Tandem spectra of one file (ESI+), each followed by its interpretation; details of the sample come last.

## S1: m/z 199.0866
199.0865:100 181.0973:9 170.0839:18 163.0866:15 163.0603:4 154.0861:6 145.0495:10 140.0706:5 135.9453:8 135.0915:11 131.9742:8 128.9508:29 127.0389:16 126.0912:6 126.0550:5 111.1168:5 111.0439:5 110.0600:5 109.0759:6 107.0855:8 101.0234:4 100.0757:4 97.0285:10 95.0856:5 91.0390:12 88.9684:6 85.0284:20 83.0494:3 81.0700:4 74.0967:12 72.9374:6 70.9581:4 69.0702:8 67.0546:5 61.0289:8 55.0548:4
Fragments with one fitting formula: 135.0915 C8H11N2+, 111.1168 C8H15+, 107.0855 C8H11+, 95.0856 C7H11+, 81.0700 C6H9+, 74.0967 C4H12N+, 61.0289 C2H5O2+. Retention time: 1.1 min.

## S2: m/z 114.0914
114.0914:100[precursor] 102.9006:1 97.0647:3[C6H9O+] 97.0285:5 96.0889:3 96.0808:9[C6H10N+] 96.0444:3 95.0856:14 95.0491:2 90.9477:7 87.0917:1 87.0441:3 86.0714:1 86.0601:5[C4H8NO+] 85.0760:1 85.0648:1 79.0545:4[C6H7+] 73.9379:1 72.9374:22 72.0811:7[C4H10N+] 72.0447:1[C3H6NO+] 71.0494:2[C4H7O+] 71.0294:1 71.0191:1 70.0655:4[C4H8N+] 69.0702:9[C5H9+] 69.0450:1 69.0338:8[C4H5O+] 68.0499:7[C4H6N+] 67.0545:4[C5H7+] 67.0293:1 59.0496:1[C3H7O+] 58.0656:3[C3H8N+] 55.9349:2 55.0547:4[C4H7+] 55.0184:2[C3H3O+]
Ion C6H12NO+, likely [M+H]+ of C6H11NO; structure open. Estimated probability 0.88. Retention time: 1.1 min.
Ranked candidates for C6H11NO [M+H]+: Caprolactam, OC1=NCCCCC1, p=0.07; (5-methyl-2H-furan-5-yl)methanamine, CC1(CN)C=CCO1, p=0.03; none of these, p=0.90

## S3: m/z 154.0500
154.0502:5[precursor] 149.9617:2 137.0792:2 137.0711:4 136.0758:17 136.0395:3 135.0918:4 135.0554:3 130.0170:3 128.0708:3 127.0583:6 126.0913:2 126.0550:81[C6H8NO2+] 125.0710:24 113.9639:2 112.0758:3 111.0442:2 110.0601:3 109.1012:3 109.0478:9 109.0285:8[C6H5O2+] 108.0808:11 108.0444:100[C6H6NO+] 107.0604:11 98.0601:5[C5H8NO+] 96.0808:5 95.0855:3 93.0700:2 83.0492:3 81.0701:3 81.0337:13[C5H5O+] 80.0497:23[C5H6N+] 68.0499:5[C4H6N+] 67.0546:6[C5H7+] 59.0735:6 58.0656:7
Ion C7H8NO3+, likely [M+H]+ of C7H7NO3; structure open. Estimated probability 0.81. Retention time: 1.1 min.

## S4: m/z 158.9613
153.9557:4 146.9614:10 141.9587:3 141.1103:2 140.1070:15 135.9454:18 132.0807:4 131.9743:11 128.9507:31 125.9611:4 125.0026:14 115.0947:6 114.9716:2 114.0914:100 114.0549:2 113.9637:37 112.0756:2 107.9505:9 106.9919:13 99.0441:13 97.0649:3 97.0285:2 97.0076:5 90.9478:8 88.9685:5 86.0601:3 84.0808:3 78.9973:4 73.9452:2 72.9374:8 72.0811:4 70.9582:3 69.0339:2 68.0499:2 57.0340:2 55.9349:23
Reads as iron adduct ion (FeC3H5NO3+). Estimated probability 0.96. Retention time: 0.9 min.

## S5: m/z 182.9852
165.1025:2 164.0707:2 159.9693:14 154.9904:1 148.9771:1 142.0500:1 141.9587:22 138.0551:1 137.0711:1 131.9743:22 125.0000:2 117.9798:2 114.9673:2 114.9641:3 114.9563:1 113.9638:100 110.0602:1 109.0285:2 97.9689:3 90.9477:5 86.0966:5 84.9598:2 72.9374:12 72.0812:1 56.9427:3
Reads as inorganic or metal-containing ion. Estimated probability 0.80. Retention time: 1.2 min.

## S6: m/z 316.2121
316.2120:100[precursor] 217.1267:13 216.1232:93[C10H18NO4+] 178.9060:2 177.0941:3 176.0919:23[C7H14NO4+] 175.0945:3 160.0686:4 159.0653:21[C7H11O4+] 144.0657:2 127.0391:2 123.1171:3 115.0390:4[C5H7O3+] 102.0913:8[C5H12NO+] 99.0441:5[C5H7O2+] 85.0649:6[C5H9O+] 84.0808:3 83.0857:5[C6H11+] 81.0700:3 76.8987:2 70.8880:2 60.9195:2 57.0704:5[C4H9+]
[M+H]+ of C16H29NO5; best candidate, uncertain: COC(=O)CCC(=O)OCCN1C(C)(C)CC(O)CC1(C)C. Estimated probability 0.64. Retention time: 1.0 min.
Ranked candidates for C16H29NO5 [M+H]+: COC(=O)CCC(=O)OCCN1C(C)(C)CC(O)CC1(C)C, p=0.64; C=C(CC(=O)OC)OOCCN1C(C)(C)CC(O)CC1(C)C, p=0.06; COC(=O)CCC(=O)OCCN1C(C)(C)CCC(O)C1(C)C, p=0.03; none of these, p=0.27

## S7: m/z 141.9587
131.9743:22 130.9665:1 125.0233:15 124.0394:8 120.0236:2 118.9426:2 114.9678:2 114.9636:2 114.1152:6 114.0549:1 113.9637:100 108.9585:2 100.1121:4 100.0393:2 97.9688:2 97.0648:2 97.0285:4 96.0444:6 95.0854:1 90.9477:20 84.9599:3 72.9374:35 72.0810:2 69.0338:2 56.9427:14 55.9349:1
Reads as inorganic or metal-containing ion. Estimated probability 0.80. Retention time: 0.9 min.

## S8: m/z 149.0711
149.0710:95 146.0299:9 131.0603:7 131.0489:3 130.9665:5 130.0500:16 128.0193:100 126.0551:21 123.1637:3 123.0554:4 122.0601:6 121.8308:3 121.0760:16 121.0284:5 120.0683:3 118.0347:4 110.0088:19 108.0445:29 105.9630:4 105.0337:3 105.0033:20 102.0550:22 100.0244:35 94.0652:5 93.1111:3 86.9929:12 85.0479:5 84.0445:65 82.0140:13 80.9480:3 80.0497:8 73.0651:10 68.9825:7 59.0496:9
Composition C8H9N2O+; not identified further. This scan alone may not settle the call. Much of the strong signal is not assigned to this ion. Retention time: 1.2 min.

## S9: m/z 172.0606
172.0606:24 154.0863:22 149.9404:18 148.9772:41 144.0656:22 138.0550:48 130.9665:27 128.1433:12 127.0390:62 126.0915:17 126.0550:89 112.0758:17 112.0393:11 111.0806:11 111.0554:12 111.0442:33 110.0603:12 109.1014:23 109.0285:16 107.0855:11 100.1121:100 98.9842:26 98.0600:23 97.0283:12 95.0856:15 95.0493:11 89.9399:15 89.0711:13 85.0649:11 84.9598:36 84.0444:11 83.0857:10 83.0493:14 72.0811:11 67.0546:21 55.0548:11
Composition C7H10NO4+; not identified further. This scan alone may not settle the call. Retention time: 1.0 min.

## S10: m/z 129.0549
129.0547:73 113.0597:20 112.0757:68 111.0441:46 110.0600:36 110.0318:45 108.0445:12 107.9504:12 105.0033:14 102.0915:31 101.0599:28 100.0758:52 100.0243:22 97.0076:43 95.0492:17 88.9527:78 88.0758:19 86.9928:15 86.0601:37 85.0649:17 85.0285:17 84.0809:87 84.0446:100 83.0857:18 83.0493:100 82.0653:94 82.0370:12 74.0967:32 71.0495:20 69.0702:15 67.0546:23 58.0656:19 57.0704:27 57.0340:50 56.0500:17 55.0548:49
Precursor loses H2O to 111.0441, CO to 101.0599, CH2O2 to 83.0493, C2H2O3 to 55.0548. Fragments with one fitting formula: 113.0597 C6H9O2+, 111.0441 C6H7O2+, 101.0599 C5H9O2+, 95.0492 C6H7O+, 85.0649 C5H9O+, 85.0285 C4H5O2+, 84.0446 C4H6NO+, 83.0493 C5H7O+, 71.0495 C4H7O+, 69.0702 C5H9+, 67.0546 C5H7+, 57.0704 C4H9+. Retention time: 1.1 min.

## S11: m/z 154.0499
154.0500:6[precursor] 149.9613:2 137.0710:3 136.0757:15 135.0916:3 135.0553:2 130.0169:3 128.0705:2 127.0865:2 127.0583:5 126.0912:2 126.0550:72[C6H8NO2+] 125.0710:23 114.0915:3 112.0757:3 110.0601:3 109.1013:5 109.0648:3 109.0478:10 109.0285:8[C6H5O2+] 108.0808:10 108.0444:100[C6H6NO+] 107.0604:10 98.0600:5[C5H8NO+] 96.0808:6 95.0856:2 95.0491:2 82.0654:2 81.0700:3 81.0337:14[C5H5O+] 80.0497:17[C5H6N+] 68.0498:6[C4H6N+] 67.0546:5[C5H7+] 59.0734:3 58.0656:7 51.9405:2
Ion C7H8NO3+, likely [M+H]+ of C7H7NO3; structure open. Estimated probability 0.81. Retention time: 0.9 min.

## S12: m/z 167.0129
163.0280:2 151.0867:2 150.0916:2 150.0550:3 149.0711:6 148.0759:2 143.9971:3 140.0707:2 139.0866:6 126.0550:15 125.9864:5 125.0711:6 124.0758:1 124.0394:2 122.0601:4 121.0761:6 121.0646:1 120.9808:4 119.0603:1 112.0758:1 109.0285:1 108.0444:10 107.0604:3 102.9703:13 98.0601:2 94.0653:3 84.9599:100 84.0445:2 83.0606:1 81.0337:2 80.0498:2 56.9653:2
Reads as calcium adduct ion (CaC5H7N2O2+). Estimated probability 0.65. Retention time: 1.0 min.

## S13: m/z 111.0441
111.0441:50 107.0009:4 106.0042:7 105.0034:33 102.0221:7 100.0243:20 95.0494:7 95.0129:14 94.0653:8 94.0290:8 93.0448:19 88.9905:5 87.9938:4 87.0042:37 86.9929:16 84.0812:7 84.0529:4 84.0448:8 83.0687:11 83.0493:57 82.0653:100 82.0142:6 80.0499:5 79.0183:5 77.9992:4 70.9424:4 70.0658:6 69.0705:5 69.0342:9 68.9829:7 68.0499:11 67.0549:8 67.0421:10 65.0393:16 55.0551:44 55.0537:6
Ion C6H7O2+, likely [M+H]+ of C6H6O2; structure open. Retention time: 1.1 min.

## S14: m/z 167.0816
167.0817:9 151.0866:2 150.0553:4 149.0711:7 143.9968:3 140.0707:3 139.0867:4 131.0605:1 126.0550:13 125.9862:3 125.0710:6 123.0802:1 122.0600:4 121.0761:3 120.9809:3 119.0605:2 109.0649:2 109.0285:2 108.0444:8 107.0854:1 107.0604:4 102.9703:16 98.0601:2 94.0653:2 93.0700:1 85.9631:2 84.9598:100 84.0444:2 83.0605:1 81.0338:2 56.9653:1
Ion C8H11N2O2+, likely [M+H]+ of C8H10N2O2; structure open. Much of the strong signal is not assigned to this ion. Retention time: 1.2 min.

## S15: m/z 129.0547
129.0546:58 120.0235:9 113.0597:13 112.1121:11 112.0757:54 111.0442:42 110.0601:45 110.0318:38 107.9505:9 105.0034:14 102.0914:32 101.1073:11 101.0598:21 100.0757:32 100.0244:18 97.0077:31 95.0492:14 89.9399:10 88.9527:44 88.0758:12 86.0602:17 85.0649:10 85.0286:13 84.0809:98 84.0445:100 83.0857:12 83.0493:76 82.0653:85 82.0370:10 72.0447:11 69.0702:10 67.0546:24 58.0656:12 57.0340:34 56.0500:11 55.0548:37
Precursor loses H2O to 111.0442, CO to 101.0598, CH2O2 to 83.0493, C2H2O3 to 55.0548. Fragments with one fitting formula: 113.0597 C6H9O2+, 111.0442 C6H7O2+, 101.0598 C5H9O2+, 95.0492 C6H7O+, 85.0649 C5H9O+, 85.0286 C4H5O2+, 84.0445 C4H6NO+, 83.0493 C5H7O+, 72.0447 C3H6NO+, 69.0702 C5H9+, 67.0546 C5H7+, 57.0340 C3H5O+. Retention time: 0.9 min.

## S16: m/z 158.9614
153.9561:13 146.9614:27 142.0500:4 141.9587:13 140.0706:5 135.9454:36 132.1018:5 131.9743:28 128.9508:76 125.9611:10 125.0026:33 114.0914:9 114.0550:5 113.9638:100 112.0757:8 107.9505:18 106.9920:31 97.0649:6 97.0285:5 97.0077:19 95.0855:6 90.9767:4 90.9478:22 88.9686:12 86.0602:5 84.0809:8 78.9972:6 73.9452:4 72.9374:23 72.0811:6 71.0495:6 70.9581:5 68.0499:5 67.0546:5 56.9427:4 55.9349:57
Reads as inorganic or metal-containing ion. Estimated probability 0.80. Retention time: 1.1 min.

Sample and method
Source: Homo sapiens
MS platform: Q Exactive
Sample metadata: material: human milk
MassIVE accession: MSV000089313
